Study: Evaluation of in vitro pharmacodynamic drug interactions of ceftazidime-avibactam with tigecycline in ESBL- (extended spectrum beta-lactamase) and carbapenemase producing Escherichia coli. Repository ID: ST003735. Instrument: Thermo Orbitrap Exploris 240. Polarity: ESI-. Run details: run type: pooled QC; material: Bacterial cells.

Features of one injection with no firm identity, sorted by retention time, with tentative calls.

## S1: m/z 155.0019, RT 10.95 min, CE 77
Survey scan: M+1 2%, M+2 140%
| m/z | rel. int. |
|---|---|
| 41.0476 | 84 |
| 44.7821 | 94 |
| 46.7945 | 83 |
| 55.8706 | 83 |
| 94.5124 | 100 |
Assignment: Tentative composition C3H7O5S-. A better scan would help confirm this. Some main peaks are unassigned, so the spectrum may be mixed.

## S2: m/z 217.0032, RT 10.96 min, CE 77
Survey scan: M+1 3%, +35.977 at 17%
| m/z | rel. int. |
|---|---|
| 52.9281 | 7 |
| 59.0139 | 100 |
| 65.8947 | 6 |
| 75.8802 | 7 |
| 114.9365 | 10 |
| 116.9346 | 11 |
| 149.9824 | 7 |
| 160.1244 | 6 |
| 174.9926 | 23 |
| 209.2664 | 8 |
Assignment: Mass differences fit C2H2O to 174.9926. Ranked ion formulas (unconfirmed): C4H11O6P2- (score 0.28, explains 40%).

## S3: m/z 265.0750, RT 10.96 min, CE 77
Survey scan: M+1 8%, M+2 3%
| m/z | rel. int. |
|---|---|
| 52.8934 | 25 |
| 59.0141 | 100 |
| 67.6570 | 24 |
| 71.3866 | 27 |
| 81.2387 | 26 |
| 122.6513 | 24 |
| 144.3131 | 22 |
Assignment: Tentative composition C10H17O6S-. A better scan would help confirm this. Some main peaks are unassigned, so the spectrum may be mixed.

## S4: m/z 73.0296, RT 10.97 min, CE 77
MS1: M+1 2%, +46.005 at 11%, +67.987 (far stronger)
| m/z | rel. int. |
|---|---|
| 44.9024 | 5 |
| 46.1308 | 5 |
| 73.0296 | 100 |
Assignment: Tentative composition C3H5O2-. A better scan would help confirm this.

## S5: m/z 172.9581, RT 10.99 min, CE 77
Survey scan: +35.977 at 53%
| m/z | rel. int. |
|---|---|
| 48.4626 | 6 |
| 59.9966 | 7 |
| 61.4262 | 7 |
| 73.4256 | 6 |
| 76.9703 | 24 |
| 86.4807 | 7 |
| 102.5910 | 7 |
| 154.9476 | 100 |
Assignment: Tentative composition C2H5O5S2-. A better scan would help confirm this. (p = 0.87).
Assigned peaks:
- 154.9476 C2H3O4S2- (loss of H2O)
- 76.9703 CHO2S- (loss of CH4O3S)

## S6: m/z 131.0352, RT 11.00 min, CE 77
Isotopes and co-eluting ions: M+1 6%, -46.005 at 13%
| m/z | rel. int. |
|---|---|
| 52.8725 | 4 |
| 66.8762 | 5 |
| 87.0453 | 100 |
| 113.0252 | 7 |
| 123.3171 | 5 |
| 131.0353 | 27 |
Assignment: Ion formula C5H7O4-; adduct and structure open. Likely class: Fatty Acyls. (p = 1.00).
Assigned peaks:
- 131.0353 precursor
- 113.0252 C5H5O3- (loss of H2O)
- 87.0453 C4H7O2- (loss of CO2)

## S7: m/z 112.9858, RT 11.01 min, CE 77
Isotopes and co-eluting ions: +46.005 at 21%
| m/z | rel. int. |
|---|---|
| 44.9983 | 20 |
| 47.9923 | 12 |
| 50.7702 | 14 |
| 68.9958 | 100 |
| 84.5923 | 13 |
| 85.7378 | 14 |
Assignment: Tentatively Trifluoroacetic acid, O=C(O)C(F)(F)F (C2HF3O2, [M-H]-). Likely class: Carboxylic acids and derivatives. (p = 0.51).
Assigned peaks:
- 68.9958 CF3- (loss of CO2)
Chance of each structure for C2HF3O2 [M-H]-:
- Trifluoroacetic acid, O=C(O)C(F)(F)F, p=0.51
- 2,2-difluoro-2-hydroxyacetyl fluoride, O=C(F)C(O)(F)F, p=0.12
- 3,3,4-trifluorodioxetane, FC1OOC1(F)F, p=0.05
- something else, p=0.32

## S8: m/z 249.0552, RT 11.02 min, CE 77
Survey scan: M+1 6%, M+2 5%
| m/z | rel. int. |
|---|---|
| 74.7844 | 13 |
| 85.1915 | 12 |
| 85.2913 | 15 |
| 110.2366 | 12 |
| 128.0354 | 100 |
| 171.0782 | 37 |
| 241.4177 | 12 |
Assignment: Likely gamma-Glutamylcysteine, NC(CCC(=O)NC(CS)C(=O)O)C(=O)O (C8H14N2O5S, [M-H]-). Likely class: Carboxylic acids and derivatives. (p = 0.80).
Assigned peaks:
- 171.0782 C7H11N2O3- (loss of CH2O2S)
- 128.0354 C5H6NO3- from *C(=O)CCC(N)C(=O)O
Chance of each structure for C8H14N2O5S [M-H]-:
- gamma-Glutamylcysteine, NC(CCC(=O)NC(CS)C(=O)O)C(=O)O, p=0.80
- something else, p=0.20

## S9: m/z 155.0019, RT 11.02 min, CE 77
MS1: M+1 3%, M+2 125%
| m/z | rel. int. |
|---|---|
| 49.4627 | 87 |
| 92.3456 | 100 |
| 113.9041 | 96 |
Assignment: Tentative composition C3H7O5S-. A better scan would help confirm this.

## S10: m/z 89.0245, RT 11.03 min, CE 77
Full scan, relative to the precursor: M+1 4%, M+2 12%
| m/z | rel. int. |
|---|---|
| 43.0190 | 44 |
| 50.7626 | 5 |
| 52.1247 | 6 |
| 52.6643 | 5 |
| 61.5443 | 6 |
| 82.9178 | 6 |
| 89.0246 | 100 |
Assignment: Ion formula C3H5O3-; adduct and structure open. A better scan would help confirm this. (p = 0.98).
Assigned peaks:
- 89.0246 precursor
- 43.0190 C2H3O- (loss of CH2O2)

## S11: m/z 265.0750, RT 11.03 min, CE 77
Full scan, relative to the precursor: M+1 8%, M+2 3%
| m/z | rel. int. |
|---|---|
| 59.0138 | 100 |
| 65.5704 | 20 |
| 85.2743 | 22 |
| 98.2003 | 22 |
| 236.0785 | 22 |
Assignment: Ion formula C10H17O6S-; adduct and structure open. A better scan would help confirm this. (p = 0.92).
Assigned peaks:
- 59.0138 C2H3O2-

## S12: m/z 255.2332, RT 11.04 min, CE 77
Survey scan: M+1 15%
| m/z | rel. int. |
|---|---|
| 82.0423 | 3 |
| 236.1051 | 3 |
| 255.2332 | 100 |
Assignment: Ion formula C16H31O2-; adduct and structure open. A better scan would help confirm this. (p = 0.90).
Chance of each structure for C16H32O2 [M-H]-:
- Palmitic acid, CCCCCCCCCCCCCCCC(=O)O, p=0.29
- something else, p=0.71

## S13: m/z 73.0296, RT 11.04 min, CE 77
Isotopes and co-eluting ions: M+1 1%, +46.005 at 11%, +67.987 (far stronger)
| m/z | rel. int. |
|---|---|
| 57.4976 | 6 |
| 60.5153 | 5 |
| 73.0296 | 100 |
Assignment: Ion formula C3H5O2-; adduct and structure open. A better scan would help confirm this.

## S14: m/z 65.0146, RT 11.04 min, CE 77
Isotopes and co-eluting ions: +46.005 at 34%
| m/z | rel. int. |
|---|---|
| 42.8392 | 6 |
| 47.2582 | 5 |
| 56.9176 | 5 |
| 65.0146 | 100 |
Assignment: Ion formula C3HN2-; adduct and structure open. A better scan would help confirm this.

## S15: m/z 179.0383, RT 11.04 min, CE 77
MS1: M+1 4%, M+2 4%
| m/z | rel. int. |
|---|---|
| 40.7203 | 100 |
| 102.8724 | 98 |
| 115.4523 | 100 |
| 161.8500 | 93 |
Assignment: Tentative composition C6H11O4S-. Another ion of the same compound would help confirm this. Some main peaks are unassigned, so the spectrum may be mixed.

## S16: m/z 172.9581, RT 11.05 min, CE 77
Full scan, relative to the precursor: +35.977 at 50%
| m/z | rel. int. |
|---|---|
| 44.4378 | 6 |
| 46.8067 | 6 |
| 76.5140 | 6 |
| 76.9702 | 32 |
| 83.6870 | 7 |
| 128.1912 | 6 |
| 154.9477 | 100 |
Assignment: Tentative composition C2H5O5S2-. A better scan would help confirm this. (p = 0.87).
Assigned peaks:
- 154.9477 C2H3O4S2- (loss of H2O)
- 76.9702 CHO2S- (loss of CH4O3S)

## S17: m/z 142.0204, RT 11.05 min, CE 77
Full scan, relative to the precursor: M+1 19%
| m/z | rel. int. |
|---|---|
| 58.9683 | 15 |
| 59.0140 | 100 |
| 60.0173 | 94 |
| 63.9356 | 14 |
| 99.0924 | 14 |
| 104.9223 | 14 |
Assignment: Unassigned.

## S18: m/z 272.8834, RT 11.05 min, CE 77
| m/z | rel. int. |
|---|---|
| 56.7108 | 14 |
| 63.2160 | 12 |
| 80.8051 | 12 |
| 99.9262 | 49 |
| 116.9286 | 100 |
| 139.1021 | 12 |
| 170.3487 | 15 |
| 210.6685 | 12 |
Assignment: Likely inorganic or metal-containing ion. A better scan would help confirm this. (p = 0.78)

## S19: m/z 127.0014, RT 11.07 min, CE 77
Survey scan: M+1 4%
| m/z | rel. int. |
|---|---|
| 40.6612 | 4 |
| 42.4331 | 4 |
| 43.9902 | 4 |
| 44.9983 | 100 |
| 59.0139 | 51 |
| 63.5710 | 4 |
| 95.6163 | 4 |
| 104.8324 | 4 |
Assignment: Reads as salt cluster ion (C3H4O4Na-). A better scan would help confirm this. (p = 0.95)

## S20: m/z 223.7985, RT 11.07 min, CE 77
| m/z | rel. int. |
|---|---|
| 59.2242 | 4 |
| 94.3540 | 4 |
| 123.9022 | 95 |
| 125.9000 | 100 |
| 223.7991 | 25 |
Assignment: Likely inorganic or metal-containing ion. A better scan would help confirm this. (p = 0.78)

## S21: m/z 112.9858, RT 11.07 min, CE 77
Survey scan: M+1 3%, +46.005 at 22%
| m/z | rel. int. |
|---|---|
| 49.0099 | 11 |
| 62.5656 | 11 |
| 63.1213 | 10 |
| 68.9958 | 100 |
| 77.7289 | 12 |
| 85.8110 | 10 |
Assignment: C2F3O2-; most likely C2HF3O2 as [M-H]-. No structure assigned. Likely class: Carboxylic acids and derivatives. A better scan would help confirm this. (p = 0.89).
Assigned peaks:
- 68.9958 CF3- (loss of CO2)
Chance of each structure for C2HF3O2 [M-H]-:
- Trifluoroacetic acid, O=C(O)C(F)(F)F, p=0.39
- 2,2-difluoro-2-hydroxyacetyl fluoride, O=C(F)C(O)(F)F, p=0.09
- 3,3,4-trifluorodioxetane, FC1OOC1(F)F, p=0.04
- something else, p=0.48

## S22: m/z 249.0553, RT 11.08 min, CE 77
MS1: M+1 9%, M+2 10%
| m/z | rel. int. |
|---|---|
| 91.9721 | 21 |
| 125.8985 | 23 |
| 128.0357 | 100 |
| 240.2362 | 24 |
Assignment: Tentatively gamma-Glutamylcysteine, NC(CCC(=O)NC(CS)C(=O)O)C(=O)O or a related isomer (C8H14N2O5S, [M-H]-). Likely class: Carboxylic acids and derivatives. (p = 0.63).
Assigned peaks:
- 128.0357 C5H6NO3-
Chance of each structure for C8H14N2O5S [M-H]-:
- gamma-Glutamylcysteine, NC(CCC(=O)NC(CS)C(=O)O)C(=O)O, p=0.48
- glutamylcysteine, NC(CCC(=O)O)C(=O)NC(CS)C(=O)O, p=0.10
- Cys-Glu, NC(CS)C(=O)NC(CCC(=O)O)C(=O)O, p=0.10
- something else, p=0.32

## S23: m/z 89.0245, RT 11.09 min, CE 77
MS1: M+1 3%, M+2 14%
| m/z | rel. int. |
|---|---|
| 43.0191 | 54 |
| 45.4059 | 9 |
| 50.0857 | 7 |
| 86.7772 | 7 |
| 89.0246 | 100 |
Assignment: Ion formula C3H5O3-; adduct and structure open. A better scan would help confirm this. (p = 0.98).
Assigned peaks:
- 89.0246 precursor
- 43.0191 C2H3O- (loss of CH2O2)

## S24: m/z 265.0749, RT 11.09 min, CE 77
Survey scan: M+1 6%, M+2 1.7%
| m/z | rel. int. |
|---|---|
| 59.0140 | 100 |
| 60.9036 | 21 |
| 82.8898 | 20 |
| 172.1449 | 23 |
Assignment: Ion formula C10H17O6S-; adduct and structure open. A better scan would help confirm this. (p = 0.92).
Assigned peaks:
- 59.0140 C2H3O2-

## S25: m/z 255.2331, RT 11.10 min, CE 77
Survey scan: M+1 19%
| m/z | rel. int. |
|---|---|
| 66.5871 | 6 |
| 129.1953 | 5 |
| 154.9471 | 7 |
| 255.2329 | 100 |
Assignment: Ion formula C16H31O2-; adduct and structure open. A better scan would help confirm this.

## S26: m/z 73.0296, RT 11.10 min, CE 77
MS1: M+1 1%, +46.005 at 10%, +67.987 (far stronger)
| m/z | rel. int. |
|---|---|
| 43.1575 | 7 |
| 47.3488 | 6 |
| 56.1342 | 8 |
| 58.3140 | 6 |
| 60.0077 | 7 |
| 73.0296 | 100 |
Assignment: Ion formula C3H5O2-; adduct and structure open. A better scan would help confirm this.

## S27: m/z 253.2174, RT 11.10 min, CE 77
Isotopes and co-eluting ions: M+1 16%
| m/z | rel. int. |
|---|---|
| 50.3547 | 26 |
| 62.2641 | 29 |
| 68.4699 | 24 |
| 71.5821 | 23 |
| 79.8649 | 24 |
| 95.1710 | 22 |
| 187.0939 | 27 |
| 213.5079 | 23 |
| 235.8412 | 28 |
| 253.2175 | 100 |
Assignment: Ion formula C16H29O2-; adduct and structure open. A better scan would help confirm this. Some main peaks are unassigned, so the spectrum may be mixed.

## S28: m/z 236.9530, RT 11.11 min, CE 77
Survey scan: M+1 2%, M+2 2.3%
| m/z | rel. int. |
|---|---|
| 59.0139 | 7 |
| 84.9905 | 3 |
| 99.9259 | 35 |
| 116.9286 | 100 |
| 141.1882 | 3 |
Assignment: Likely inorganic or metal-containing ion. A better scan would help confirm this. (p = 0.78)

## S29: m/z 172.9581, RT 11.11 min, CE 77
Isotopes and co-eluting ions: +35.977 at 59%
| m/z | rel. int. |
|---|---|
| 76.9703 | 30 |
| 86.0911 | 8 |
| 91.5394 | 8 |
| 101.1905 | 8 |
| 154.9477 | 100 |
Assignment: Tentative composition C2H5O5S2-. A better scan would help confirm this. (p = 0.87).
Assigned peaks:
- 154.9477 C2H3O4S2- (loss of H2O)
- 76.9703 CHO2S- (loss of CH4O3S)

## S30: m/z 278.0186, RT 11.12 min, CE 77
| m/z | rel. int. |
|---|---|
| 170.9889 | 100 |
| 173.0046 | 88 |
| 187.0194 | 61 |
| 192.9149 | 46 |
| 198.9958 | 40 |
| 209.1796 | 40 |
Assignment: Reads as calcium adduct ion (CaC16H11Cl-). (p = 0.65)

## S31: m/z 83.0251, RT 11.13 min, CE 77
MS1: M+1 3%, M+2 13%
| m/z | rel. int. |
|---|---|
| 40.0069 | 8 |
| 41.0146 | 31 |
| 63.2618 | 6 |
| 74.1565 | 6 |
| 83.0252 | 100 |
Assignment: C3H3N2O-; most likely C3H4N2O as [M-H]-. No structure assigned. (p = 0.98).
Chance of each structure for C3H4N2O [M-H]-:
- N-cyanoacetamide, CC(=O)NC#N, p=0.45
- something else, p=0.55

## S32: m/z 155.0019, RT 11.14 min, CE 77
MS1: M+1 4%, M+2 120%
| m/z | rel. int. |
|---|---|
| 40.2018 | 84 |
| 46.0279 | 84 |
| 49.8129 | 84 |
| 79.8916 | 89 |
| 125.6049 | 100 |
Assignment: Tentative composition C3H7O5S-. A better scan would help confirm this. Some main peaks are unassigned, so the spectrum may be mixed.

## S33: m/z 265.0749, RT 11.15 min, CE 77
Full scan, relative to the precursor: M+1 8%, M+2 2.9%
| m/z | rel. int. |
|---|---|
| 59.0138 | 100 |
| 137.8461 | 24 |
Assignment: Ion formula C10H17O6S-; adduct and structure open. A better scan would help confirm this. (p = 0.91).
Assigned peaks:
- 59.0138 C2H3O2-

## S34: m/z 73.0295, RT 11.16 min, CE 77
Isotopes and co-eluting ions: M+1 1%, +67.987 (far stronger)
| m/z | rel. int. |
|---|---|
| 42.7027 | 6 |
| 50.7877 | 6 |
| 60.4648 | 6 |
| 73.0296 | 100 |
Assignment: Tentative composition C3H5O2-. A better scan would help confirm this.
